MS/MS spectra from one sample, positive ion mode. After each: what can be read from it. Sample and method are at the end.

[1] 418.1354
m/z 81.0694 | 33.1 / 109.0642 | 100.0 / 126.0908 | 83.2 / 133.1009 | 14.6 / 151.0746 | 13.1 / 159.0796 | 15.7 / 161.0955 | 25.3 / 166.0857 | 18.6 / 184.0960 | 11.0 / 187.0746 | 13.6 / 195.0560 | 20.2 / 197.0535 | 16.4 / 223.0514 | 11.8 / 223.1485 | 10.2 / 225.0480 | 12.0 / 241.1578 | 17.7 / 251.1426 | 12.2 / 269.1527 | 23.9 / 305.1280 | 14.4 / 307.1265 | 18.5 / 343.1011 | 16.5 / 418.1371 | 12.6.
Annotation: Losses from the precursor: C2H5NO2 to 343.1011. Fragments with one fitting formula: 166.0857 C9H12NO2+, 133.1009 C10H13+, 126.0908 C7H12NO+, 109.0642 C7H9O+, 81.0694 C6H9+. RT 8.2 min.

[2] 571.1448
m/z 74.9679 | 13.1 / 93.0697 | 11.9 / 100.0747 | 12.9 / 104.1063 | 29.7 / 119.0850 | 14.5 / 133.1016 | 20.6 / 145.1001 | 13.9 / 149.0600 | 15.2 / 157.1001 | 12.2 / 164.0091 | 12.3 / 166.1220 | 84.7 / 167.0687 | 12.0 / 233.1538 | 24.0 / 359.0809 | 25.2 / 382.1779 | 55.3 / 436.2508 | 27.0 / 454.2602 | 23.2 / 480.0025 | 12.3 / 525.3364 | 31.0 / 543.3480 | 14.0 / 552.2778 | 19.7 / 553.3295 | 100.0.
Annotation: Fragments with one fitting formula: 166.1220 C10H16NO+, 157.1001 C12H13+, 145.1001 C11H13+, 119.0850 C9H11+, 104.1063 C5H14NO+, 93.0697 C7H9+. Possible markers: 104.1063 (choline). RT 8.3 min.

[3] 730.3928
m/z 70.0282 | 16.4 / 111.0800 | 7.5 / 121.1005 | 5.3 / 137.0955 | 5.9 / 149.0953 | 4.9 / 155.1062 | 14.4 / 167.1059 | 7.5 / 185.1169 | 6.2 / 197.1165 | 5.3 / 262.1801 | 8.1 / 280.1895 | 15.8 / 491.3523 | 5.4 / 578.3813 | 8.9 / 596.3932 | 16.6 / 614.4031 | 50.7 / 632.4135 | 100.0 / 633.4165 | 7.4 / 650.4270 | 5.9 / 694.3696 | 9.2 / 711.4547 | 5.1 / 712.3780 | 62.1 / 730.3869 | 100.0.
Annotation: Losses from the precursor: H2O to 712.3780, H3PO4 to 632.4135. Fragments with one fitting formula: 167.1059 C10H15O2+, 155.1062 C9H15O2+, 137.0955 C9H13O+, 121.1005 C9H13+, 111.0800 C7H11O+, 70.0282 C3H4NO+. RT 7.9 min.

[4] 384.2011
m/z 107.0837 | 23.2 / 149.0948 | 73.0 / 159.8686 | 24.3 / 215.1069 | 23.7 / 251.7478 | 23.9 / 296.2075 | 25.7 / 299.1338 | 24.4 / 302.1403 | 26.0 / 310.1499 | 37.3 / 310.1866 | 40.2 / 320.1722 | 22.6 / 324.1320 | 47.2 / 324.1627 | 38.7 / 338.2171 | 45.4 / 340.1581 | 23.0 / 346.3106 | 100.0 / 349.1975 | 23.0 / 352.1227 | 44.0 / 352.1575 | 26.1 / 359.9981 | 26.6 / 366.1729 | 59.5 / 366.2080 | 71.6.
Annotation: Composition C19H30NO7+; not identified further. A better scan would help confirm this. RT 8.3 min.

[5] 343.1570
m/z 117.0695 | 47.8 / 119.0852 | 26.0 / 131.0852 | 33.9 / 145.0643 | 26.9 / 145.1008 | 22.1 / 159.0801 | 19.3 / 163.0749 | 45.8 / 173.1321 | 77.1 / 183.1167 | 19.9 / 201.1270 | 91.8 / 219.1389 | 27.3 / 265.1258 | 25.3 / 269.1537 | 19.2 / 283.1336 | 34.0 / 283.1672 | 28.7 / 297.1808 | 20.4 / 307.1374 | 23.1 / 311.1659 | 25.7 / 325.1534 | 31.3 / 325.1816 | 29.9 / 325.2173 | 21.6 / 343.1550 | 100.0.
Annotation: Fragments with one fitting formula: 173.1321 C13H17+, 145.1008 C11H13+, 131.0852 C10H11+, 119.0852 C9H11+, 117.0695 C9H9+. Ranked ion formulas (unconfirmed): C17H27O5S+, score 0.29. RT 8.3 min.

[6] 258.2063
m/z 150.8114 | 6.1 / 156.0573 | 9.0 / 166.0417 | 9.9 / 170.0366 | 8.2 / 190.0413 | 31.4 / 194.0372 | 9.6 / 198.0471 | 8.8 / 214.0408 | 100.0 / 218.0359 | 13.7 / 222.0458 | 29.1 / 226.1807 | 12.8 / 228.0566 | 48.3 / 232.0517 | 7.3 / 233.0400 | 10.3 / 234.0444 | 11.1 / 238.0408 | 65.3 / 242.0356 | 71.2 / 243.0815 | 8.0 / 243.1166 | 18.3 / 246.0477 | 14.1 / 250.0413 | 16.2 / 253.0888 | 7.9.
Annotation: Composition C14H28NO3+; not identified further. A better scan would help confirm this. RT 8.1 min.

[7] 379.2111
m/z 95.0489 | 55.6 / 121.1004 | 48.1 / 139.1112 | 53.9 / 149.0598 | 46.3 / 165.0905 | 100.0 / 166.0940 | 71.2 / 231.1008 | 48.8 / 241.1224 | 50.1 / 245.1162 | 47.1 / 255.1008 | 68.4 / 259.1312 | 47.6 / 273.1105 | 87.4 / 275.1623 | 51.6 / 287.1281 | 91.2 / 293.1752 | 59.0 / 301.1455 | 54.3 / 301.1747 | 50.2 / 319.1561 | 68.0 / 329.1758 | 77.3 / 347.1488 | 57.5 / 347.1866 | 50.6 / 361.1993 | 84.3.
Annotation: Composition C21H31O6+; not identified further. Another ion of the same compound would help confirm this. RT 7.8 min.

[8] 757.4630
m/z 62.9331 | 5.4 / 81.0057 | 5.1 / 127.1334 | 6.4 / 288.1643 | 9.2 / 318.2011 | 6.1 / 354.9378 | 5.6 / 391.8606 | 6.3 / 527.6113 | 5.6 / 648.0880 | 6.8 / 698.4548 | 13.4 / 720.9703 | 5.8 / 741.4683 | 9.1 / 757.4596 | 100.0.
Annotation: Best ion formula, uncertain: C42H65N2O10+. A better scan would help confirm this. RT 8.1 min.

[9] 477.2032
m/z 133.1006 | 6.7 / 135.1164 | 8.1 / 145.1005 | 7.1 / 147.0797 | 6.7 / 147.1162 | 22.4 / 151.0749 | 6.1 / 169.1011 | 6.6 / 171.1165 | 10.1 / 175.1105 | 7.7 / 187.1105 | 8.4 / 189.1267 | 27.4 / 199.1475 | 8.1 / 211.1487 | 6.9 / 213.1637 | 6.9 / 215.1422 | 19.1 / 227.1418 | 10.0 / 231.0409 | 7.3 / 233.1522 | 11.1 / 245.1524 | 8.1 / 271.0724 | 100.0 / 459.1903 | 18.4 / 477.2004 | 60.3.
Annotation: Losses from the precursor: H2O to 459.1903. Fragments with one fitting formula: 171.1165 C13H15+, 151.0749 C9H11O2+, 147.1162 C11H15+, 145.1005 C11H13+, 135.1164 C10H15+, 133.1006 C10H13+. RT 7.9 min.

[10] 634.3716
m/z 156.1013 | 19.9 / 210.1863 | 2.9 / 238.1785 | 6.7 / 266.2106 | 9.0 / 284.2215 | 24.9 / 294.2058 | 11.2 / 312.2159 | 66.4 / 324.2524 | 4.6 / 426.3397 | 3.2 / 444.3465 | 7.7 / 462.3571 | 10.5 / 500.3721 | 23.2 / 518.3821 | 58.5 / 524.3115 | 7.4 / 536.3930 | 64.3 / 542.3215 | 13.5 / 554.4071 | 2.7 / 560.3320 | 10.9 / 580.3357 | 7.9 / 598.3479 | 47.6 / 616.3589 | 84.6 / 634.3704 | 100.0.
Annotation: Losses from the precursor: H2O to 616.3589, 2 H2O to 598.3479, H3PO4 to 536.3930. Fragments with one fitting formula: 156.1013 C8H14NO2+. RT 7.7 min.

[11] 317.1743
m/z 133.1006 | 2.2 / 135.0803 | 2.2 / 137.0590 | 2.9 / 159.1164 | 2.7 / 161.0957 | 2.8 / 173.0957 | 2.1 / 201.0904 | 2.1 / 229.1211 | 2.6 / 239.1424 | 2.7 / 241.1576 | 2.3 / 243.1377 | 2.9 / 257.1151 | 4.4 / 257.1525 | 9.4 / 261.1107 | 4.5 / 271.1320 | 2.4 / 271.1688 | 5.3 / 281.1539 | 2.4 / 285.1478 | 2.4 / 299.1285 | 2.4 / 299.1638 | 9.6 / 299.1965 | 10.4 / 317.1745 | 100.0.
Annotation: Composition C19H25O4+; not identified further. (p = 0.99). RT 8.1 min.
Peaks: 133.1006: C10H13+; 135.0803: C9H11O+; 137.0590: C8H9O2+; 159.1164: C12H15+; 161.0957: C11H13O+; 173.0957: C12H13O+; 201.0904: C13H13O2+; 229.1211: C15H17O2+ loss of C4H8O2; 239.1424: C17H19O+ loss of C2H6O3; 241.1576: C17H21O+ loss of C2H4O3; 243.1377: C16H19O2+ loss of C3H6O2; 257.1151: C16H17O3+ loss of C3H8O; 257.1525: C17H21O2+ loss of C2H4O2; 261.1107: C15H17O4+ loss of C4H8; 271.1320: C17H19O3+ loss of C2H6O; 271.1688: C18H23O2+ loss of CH2O2; 285.1478: C18H21O3+ loss of CH4O; 299.1638: C19H23O3+ loss of H2O; 317.1745: C19H25O4+ precursor

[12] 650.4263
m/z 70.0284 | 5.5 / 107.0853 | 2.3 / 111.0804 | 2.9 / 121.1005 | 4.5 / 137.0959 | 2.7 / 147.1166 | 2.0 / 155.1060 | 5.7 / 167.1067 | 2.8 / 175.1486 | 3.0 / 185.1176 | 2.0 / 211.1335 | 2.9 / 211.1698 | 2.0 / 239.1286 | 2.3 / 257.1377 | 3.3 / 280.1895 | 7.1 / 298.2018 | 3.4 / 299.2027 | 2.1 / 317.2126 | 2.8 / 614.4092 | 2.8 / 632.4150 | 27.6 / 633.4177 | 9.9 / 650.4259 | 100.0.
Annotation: Best ion formula, uncertain: C36H60NO9+. RT 8.2 min.

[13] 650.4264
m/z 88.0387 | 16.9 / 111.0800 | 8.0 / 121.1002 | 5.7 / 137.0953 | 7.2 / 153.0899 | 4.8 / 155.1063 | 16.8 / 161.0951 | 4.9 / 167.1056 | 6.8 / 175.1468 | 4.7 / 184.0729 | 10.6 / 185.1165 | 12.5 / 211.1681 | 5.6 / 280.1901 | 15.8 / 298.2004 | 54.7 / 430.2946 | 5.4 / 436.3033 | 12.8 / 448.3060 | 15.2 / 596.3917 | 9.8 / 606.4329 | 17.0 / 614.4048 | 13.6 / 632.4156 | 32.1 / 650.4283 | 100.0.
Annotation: Losses from the precursor: CO2 to 606.4329, 3 H2O to 596.3917. Fragments with one fitting formula: 155.1063 C9H15O2+, 137.0953 C9H13O+, 121.1002 C9H13+, 111.0800 C7H11O+, 88.0387 C3H6NO2+. RT 7.8 min.

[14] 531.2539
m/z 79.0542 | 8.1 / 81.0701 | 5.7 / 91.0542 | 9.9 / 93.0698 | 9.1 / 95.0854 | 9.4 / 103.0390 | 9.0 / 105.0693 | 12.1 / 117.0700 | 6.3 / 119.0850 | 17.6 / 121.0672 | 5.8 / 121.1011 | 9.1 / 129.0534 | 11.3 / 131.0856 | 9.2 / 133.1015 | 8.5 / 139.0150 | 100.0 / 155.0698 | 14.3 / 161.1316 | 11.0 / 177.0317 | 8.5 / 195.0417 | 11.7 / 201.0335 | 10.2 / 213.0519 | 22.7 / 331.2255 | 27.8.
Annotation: Fragments with one fitting formula: 161.1316 C12H17+, 155.0698 C8H11O3+, 121.1011 C9H13+, 119.0850 C9H11+, 105.0693 C8H9+, 103.0390 C4H7O3+, 95.0854 C7H11+, 93.0698 C7H9+, 91.0542 C7H7+, 81.0701 C6H9+, 79.0542 C6H7+. RT 8.4 min.

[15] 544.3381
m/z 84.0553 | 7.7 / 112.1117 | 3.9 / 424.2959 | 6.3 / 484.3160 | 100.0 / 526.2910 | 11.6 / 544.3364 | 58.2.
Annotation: Best ion formula, uncertain: C30H46N3O6+. RT 7.9 min.

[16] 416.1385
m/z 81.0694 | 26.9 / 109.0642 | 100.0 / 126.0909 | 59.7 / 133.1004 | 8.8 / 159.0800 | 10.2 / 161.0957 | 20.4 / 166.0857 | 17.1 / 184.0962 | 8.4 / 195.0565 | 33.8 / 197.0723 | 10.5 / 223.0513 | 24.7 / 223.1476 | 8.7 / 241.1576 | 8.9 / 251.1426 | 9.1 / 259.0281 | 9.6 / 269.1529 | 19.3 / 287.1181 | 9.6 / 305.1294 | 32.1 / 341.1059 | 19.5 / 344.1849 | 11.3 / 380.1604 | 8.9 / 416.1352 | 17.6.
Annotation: Best ion formula, uncertain: C20H28Cl2NO4+. (p = 0.62). RT 8.2 min.
Peaks: 81.0694: C6H9+; 109.0642: C7H9O+; 126.0909: C7H12NO+; 133.1004: C10H13+; 159.0800: C11H11O+; 161.0957: C11H13O+; 166.0857: C9H12NO2+; 184.0962: C9H14NO3+; 195.0565: C11H12ClO+; 197.0723: C11H14ClO+; 223.0513: C12H12ClO2+; 223.1476: C17H19+; 241.1576: C17H21O+; 251.1426: C18H19O+; 259.0281: C12H13Cl2O2+; 269.1529: C18H21O2+; 287.1181: C18H20ClO+; 305.1294: C18H22ClO2+; 341.1059: C18H23Cl2O2+ loss of C2H5NO2; 380.1604: C20H27ClNO4+ loss of HCl; 416.1352: C20H28Cl2NO4+ precursor

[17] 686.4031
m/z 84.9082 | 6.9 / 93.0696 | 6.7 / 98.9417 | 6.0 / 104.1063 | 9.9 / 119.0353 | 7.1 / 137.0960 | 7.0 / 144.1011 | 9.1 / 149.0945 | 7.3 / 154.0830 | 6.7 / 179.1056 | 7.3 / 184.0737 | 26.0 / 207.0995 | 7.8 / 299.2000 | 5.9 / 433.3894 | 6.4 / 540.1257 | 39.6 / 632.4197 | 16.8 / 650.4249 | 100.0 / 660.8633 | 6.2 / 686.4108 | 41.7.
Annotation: Losses from the precursor: HCl to 650.4249. Fragments with one fitting formula: 144.1011 C7H14NO2+, 104.1063 C5H14NO+, 93.0696 C7H9+. RT 8.2 min.

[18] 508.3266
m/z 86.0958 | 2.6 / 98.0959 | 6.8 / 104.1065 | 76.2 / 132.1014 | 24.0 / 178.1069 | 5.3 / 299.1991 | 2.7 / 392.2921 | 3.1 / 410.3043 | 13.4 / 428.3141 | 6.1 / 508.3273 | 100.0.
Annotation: [M+H]+ of C28H45NO7; a weak lead is CCC=CCC=CCC=CCC=CCC=CCC(=O)OCC(O)COC(OCC[N+](C)(C)C)C(=O)[O-] or something close to it. A better scan would help confirm this. (p = 0.65). RT 8.3 min.
Peaks: 98.0959: C6H12N+; 104.1065: C5H14NO+; 132.1014: C6H14NO2+; 178.1069: C7H16NO4+; 392.2921: C27H38NO+; 410.3043: C27H40NO2+ loss of CH6O5; 428.3141: C27H42NO3+ loss of CH4O4; 508.3273: C28H46NO7+ precursor
Ranked candidates for C28H45NO7 [M+H]+: CCC=CCC=CCC=CCC=CCC=CCC(=O)OCC(O)COC(OCC[N+](C)(C)C)C(=O)[O-] (0.65); none of these (0.35)

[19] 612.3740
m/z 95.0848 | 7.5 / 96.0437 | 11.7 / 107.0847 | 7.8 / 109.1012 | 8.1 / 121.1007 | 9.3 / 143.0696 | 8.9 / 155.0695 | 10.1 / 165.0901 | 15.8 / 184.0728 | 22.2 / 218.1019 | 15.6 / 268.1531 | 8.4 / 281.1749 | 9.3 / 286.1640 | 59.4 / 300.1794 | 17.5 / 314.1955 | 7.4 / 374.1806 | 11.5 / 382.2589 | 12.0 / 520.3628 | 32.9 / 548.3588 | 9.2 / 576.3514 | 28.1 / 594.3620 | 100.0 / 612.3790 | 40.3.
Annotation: Best ion formula, uncertain: C32H54NO10+. (p = 0.86). RT 7.7 min.
Peaks: 95.0848: C7H11+; 96.0437: C5H6NO+; 107.0847: C8H11+; 109.1012: C8H13+; 121.1007: C9H13+; 143.0696: C7H11O3+; 155.0695: C8H11O3+; 165.0901: C10H13O2+; 184.0728: C9H12O4+•; 218.1019: C9H16NO5+; 268.1531: C14H22NO4+; 286.1640: C14H24NO5+; 300.1794: C15H26NO5+; 314.1955: C16H28NO5+; 576.3514: C32H50NO8+ loss of 2 H2O; 594.3620: C32H52NO9+ loss of H2O

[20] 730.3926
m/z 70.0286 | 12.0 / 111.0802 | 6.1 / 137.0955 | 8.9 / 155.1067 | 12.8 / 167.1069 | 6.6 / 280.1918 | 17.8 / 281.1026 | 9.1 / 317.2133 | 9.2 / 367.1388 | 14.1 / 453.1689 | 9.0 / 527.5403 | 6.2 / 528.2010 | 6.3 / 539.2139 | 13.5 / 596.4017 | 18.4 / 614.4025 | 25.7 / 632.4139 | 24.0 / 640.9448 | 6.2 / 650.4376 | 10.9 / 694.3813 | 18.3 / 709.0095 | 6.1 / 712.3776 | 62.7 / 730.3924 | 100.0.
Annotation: Losses from the precursor: H2O to 712.3776, H3PO4 to 632.4139. Fragments with one fitting formula: 137.0955 C9H13O+, 111.0802 C7H11O+, 70.0286 C3H4NO+. RT 8.3 min.

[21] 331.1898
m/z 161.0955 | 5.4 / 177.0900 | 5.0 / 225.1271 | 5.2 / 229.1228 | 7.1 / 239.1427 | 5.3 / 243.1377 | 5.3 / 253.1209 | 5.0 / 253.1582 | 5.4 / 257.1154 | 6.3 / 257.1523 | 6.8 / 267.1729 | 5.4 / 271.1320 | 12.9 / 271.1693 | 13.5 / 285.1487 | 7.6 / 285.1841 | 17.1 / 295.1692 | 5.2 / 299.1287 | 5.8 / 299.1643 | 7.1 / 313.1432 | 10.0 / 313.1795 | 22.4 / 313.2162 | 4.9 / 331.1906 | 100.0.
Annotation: Composition C20H27O4+; not identified further. (p = 1.00). RT 8.1 min.
Peaks: 161.0955: C11H13O+; 177.0900: C11H13O2+; 225.1271: C16H17O+; 239.1427: C17H19O+ loss of C3H8O3; 243.1377: C16H19O2+ loss of C4H8O2; 253.1209: C17H17O2+ loss of C3H10O2; 253.1582: C18H21O+ loss of C2H6O3; 257.1154: C16H17O3+ loss of C4H10O; 257.1523: C17H21O2+ loss of C3H6O2; 267.1729: C19H23O+ loss of CH2O2 + H2O; 271.1320: C17H19O3+ loss of C3H8O; 285.1841: C19H25O2+ loss of CH2O2; 331.1906: C20H27O4+ precursor

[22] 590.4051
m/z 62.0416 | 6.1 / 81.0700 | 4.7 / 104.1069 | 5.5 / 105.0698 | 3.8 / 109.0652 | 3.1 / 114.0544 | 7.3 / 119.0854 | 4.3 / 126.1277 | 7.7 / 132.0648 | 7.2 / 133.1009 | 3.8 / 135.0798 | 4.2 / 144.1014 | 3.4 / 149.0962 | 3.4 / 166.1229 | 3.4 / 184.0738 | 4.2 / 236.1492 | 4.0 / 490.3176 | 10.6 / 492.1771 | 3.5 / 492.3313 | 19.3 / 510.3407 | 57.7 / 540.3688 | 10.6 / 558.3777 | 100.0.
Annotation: Losses from the precursor: CH4O to 558.3777. Fragments with one fitting formula: 132.0648 C5H10NO3+, 114.0544 C5H8NO2+, 104.1069 C5H14NO+. RT 7.9 min.

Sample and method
Source given for the study: environmental samples
MS platform: LTQ Orbitrap Elite
Material: seawater dissolved organic matter
Method: positive mode DDA LC-MS/MS, LTQ Orbitrap Elite
Setting: coastal pier, diel sampling
Extract: PPL solid-phase extraction
Study: Scripps Diel Pier Study 2022 DOM Positive Mode
Keywords: DOM, Non-targeted LC-MS/MS, marine, diel
Accession: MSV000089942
